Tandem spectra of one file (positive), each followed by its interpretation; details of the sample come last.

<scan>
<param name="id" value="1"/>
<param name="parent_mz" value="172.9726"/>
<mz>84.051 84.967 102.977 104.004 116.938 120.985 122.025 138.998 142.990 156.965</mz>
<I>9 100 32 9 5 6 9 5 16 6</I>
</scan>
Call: Reads as inorganic or metal-containing ion. It comes off at 47 s.

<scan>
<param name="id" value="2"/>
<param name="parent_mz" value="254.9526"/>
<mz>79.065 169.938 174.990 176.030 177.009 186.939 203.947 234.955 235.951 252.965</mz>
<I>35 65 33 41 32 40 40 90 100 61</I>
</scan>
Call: Reads as inorganic or metal-containing ion. This scan alone may not settle the call. It comes off at 48 s.

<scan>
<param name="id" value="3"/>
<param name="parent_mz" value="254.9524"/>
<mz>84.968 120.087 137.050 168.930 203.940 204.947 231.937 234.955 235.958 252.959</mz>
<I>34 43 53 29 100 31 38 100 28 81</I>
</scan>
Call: Reads as inorganic or metal-containing ion. This scan alone may not settle the call. It comes off at 49 s.

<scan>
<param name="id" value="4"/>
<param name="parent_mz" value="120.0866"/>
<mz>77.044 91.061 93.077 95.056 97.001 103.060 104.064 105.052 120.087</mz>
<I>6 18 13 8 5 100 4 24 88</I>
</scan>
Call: Neutral losses: NH3 to 103.060, HCN to 93.077. No formula scored well. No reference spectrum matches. It comes off at 50 s.

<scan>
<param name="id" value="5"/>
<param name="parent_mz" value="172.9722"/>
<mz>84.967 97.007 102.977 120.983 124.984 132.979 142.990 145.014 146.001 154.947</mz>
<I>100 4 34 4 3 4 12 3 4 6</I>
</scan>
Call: Reads as inorganic or metal-containing ion. It comes off at 50 s.

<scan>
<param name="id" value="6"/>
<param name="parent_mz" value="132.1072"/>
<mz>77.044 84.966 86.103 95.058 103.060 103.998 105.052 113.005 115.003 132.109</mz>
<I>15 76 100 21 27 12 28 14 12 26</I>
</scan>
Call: Neutral losses: CH2O2 to 86.103. No formula scored well. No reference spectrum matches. It comes off at 51 s.

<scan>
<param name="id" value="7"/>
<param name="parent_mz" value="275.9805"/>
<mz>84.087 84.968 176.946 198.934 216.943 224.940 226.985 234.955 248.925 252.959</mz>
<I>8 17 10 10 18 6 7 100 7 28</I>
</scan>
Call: Reads as inorganic or metal-containing ion. This scan alone may not settle the call. It comes off at 51 s.

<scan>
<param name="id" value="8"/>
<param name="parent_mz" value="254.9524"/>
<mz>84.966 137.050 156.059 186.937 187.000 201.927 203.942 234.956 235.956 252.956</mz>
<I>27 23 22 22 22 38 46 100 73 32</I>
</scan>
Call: Reads as inorganic or metal-containing ion. This scan alone may not settle the call. It comes off at 52 s.

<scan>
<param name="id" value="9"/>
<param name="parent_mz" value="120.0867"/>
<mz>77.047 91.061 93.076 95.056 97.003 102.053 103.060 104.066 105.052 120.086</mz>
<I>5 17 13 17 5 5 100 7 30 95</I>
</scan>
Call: Neutral losses: NH3 to 103.060, HCN to 93.076. No formula scored well. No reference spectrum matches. It comes off at 52 s.

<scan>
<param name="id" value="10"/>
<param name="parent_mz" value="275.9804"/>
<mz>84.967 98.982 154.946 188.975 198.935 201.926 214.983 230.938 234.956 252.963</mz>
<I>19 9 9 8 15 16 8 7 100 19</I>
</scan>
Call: Reads as inorganic or metal-containing ion. This scan alone may not settle the call. It comes off at 53 s.

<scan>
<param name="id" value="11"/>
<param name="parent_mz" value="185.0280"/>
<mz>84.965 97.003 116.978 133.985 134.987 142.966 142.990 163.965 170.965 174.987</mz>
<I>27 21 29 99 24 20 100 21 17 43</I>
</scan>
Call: Reads as inorganic or metal-containing ion. This scan alone may not settle the call. It comes off at 54 s.

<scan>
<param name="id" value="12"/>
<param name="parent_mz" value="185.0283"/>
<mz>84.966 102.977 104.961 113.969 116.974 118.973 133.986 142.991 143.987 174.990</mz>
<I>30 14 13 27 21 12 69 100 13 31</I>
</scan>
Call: Reads as inorganic or metal-containing ion. This scan alone may not settle the call. It comes off at 55 s.

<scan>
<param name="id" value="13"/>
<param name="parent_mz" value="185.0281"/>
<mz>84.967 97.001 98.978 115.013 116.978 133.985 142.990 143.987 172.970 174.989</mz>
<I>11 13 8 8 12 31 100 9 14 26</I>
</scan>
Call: Reads as inorganic or metal-containing ion. This scan alone may not settle the call. It comes off at 56 s.

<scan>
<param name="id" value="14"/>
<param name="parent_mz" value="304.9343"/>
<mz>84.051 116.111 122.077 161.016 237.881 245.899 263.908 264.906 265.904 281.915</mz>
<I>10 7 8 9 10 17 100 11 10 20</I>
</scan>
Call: Reads as inorganic or metal-containing ion. This scan alone may not settle the call. It comes off at 56 s.

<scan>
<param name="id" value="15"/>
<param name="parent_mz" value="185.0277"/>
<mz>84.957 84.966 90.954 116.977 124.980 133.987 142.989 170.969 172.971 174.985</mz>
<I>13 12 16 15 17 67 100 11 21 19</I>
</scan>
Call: Reads as inorganic or metal-containing ion. This scan alone may not settle the call. It comes off at 58 s.

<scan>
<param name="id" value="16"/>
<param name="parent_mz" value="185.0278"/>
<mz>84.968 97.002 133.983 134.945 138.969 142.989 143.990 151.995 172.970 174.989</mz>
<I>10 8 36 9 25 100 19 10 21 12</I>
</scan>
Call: Reads as inorganic or metal-containing ion. It comes off at 59 s.

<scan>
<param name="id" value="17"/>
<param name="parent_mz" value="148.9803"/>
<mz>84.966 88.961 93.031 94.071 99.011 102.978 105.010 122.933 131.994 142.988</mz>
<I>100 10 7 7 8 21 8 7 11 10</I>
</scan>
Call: Reads as inorganic or metal-containing ion. This scan alone may not settle the call. It comes off at 61 s.

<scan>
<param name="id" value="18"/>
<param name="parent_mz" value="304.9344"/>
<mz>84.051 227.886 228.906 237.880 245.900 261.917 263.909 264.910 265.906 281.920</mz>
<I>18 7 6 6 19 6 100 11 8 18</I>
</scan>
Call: Reads as inorganic or metal-containing ion. It comes off at 62 s.

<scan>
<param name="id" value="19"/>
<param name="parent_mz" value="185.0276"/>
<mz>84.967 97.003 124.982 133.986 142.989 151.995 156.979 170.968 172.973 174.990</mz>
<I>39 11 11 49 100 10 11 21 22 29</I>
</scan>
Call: Reads as inorganic or metal-containing ion. It comes off at 62 s.

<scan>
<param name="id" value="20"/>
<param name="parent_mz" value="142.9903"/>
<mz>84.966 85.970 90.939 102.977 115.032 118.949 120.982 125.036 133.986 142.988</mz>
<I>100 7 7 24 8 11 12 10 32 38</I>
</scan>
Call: Reads as inorganic or metal-containing ion. It comes off at 63 s.

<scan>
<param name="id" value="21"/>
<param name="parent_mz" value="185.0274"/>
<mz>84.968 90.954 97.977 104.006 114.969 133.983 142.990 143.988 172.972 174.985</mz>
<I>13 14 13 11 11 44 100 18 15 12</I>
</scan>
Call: Reads as inorganic or metal-containing ion. It comes off at 63 s.

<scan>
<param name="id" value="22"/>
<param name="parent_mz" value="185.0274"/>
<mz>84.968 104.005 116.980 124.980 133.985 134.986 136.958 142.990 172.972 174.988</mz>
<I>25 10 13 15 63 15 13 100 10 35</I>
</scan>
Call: Reads as inorganic or metal-containing ion. It comes off at 64 s.

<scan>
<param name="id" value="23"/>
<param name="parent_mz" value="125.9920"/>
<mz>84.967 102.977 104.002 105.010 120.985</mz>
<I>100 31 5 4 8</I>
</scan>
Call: Reads as inorganic or metal-containing ion. It comes off at 65 s.

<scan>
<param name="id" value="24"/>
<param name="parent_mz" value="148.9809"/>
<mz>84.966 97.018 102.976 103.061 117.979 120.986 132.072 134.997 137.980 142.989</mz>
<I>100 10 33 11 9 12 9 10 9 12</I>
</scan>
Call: Reads as inorganic or metal-containing ion. This scan alone may not settle the call. It comes off at 65 s.

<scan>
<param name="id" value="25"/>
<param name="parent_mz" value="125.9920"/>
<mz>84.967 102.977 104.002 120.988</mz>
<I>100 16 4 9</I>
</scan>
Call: Reads as inorganic or metal-containing ion. It comes off at 66 s.

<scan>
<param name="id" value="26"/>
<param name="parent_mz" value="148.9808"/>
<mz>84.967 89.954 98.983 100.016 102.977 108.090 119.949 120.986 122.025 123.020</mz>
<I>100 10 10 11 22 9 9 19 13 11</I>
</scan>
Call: Reads as inorganic or metal-containing ion. This scan alone may not settle the call. It comes off at 67 s.

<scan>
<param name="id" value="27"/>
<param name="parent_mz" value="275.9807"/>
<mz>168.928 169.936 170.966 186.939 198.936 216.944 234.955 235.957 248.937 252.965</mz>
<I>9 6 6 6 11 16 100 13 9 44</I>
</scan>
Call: Reads as inorganic or metal-containing ion. This scan alone may not settle the call. It comes off at 67 s.

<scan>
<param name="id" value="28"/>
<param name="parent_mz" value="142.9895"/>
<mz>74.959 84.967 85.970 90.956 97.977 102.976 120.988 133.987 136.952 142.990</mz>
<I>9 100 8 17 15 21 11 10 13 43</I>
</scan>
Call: Reads as inorganic or metal-containing ion. It comes off at 67 s.

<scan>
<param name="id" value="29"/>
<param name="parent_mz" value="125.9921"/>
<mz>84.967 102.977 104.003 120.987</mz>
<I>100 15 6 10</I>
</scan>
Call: Reads as inorganic or metal-containing ion. It comes off at 68 s.

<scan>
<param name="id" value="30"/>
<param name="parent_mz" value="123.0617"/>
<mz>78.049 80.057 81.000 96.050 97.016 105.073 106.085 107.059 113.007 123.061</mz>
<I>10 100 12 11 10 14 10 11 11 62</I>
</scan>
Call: Neutral losses: HCN to 96.050, HNCO to 80.057. No formula scored well. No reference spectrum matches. It comes off at 68 s.

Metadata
Instrument: impact
Run type: pooled QC
Method: aqueous extract, LC-MS positive
Project: Leishmania major ear infection Apr 2017
Tags: cutaneous leishmaniasis, ear
Repository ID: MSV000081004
